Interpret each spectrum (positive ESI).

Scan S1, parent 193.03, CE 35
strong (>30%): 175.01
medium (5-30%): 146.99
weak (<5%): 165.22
Tentative composition C6H9O7+. This scan alone may not settle the call. RT 10.2 min.

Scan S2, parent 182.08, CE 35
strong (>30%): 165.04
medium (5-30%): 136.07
The ion is C9H12NO3+. This scan alone may not settle the call. RT 10.5 min.

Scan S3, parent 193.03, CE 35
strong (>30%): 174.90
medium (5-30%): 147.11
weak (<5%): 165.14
Tentative composition C6H9O7+. This scan alone may not settle the call. RT 10.2 min.

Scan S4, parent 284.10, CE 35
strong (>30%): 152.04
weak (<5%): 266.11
The ion is C10H14N5O5+. This scan alone may not settle the call. RT 10.4 min.

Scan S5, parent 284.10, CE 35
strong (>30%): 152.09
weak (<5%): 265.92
The ion is C10H14N5O5+. This scan alone may not settle the call. RT 10.6 min.

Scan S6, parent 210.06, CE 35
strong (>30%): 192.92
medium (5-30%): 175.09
The ion is C6H12NO7+. This scan alone may not settle the call. RT 10.3 min.

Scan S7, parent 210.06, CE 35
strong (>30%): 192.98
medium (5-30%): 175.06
The ion is C6H12NO7+. This scan alone may not settle the call. RT 10.2 min.

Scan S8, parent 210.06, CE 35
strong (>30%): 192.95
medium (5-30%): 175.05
The ion is C6H12NO7+. This scan alone may not settle the call. RT 10.3 min.

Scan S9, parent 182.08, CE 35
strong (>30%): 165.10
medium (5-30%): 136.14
The ion is C9H12NO3+. This scan alone may not settle the call. RT 10.4 min.

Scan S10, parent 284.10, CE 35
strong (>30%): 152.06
The ion is C10H14N5O5+. (p = 0.95). RT 10.5 min.
Candidates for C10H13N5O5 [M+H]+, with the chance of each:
  Guanosine, Nc1nc2c(ncn2C2OC(CO)C(O)C2O)c(=O)[nH]1 37%
  other 63%

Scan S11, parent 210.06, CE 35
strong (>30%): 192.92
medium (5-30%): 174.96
The ion is C6H12NO7+. This scan alone may not settle the call. RT 10.2 min.

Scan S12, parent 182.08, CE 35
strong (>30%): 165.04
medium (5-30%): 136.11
The ion is C9H12NO3+. RT 10.5 min.

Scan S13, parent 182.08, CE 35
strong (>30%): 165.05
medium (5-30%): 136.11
The ion is C9H12NO3+. This scan alone may not settle the call. RT 10.6 min.

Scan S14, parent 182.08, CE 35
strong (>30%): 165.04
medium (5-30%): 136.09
The ion is C9H12NO3+. This scan alone may not settle the call. RT 10.5 min.

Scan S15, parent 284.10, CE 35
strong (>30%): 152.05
The ion is C10H14N5O5+. This scan alone may not settle the call. (p = 0.93). RT 10.5 min.
Candidates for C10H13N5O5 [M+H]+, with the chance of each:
  Guanosine, Nc1nc2c(ncn2C2OC(CO)C(O)C2O)c(=O)[nH]1 30%
  other 70%

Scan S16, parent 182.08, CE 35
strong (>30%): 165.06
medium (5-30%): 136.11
Tentative composition C9H12NO3+. RT 10.4 min.

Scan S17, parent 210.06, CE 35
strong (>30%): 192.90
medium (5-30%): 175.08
The ion is C6H12NO7+. This scan alone may not settle the call. RT 10.3 min.

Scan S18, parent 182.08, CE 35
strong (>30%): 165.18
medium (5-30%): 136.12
The ion is C9H12NO3+. This scan alone may not settle the call. RT 10.6 min.

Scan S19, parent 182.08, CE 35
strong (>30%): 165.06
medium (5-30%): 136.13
Tentative composition C9H12NO3+. This scan alone may not settle the call. RT 10.4 min.

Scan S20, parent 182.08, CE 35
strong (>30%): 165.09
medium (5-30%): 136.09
The ion is C9H12NO3+. This scan alone may not settle the call. RT 10.5 min.

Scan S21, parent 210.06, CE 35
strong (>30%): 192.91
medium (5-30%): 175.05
The ion is C6H12NO7+. This scan alone may not settle the call. RT 10.2 min.

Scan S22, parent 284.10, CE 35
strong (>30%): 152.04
The ion is C10H14N5O5+. This scan alone may not settle the call. RT 10.6 min.

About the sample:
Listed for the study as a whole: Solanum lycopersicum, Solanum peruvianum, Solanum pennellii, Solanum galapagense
MS platform: LTQ-FT (Thermo Fisher Scientific)
Sample: cultivar: Micro-Tom; organism: Solanum lycopersicum; tissue: fruit
Project: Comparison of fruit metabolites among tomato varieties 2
